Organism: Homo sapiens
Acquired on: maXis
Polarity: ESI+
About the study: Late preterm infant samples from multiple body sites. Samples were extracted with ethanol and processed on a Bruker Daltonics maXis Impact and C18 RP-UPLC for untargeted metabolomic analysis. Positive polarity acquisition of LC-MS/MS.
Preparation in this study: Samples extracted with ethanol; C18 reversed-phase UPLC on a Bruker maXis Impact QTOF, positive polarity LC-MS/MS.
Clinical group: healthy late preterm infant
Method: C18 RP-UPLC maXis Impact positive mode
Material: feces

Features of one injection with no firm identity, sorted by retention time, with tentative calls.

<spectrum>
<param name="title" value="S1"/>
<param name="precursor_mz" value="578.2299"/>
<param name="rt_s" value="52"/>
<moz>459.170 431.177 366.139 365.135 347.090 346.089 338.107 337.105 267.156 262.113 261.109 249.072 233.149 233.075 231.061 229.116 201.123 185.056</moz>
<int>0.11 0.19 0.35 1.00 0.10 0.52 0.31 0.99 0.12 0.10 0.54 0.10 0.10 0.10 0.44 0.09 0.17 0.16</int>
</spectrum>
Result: Unknown.

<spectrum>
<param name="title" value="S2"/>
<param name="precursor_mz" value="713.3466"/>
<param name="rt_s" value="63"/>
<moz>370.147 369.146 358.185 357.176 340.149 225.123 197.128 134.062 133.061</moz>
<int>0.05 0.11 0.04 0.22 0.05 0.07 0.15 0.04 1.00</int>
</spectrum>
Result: Ion formula probably C30H49N8O12+. This ion alone may not settle the call. (p = 0.65).
Peak formulas, by exact mass: m/z 133.061 C4H9N2O3+ | m/z 197.128 C10H17N2O2+ | m/z 225.123 C11H17N2O3+

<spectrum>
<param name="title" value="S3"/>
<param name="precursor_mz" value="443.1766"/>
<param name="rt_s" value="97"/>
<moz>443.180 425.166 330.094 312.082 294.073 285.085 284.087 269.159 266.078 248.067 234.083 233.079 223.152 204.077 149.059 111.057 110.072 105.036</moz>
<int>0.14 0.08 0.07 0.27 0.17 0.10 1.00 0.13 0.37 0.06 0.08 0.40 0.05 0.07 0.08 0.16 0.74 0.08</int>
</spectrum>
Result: Candidate ion formulas, none certain: C18H27N4O9+, score 0.25.
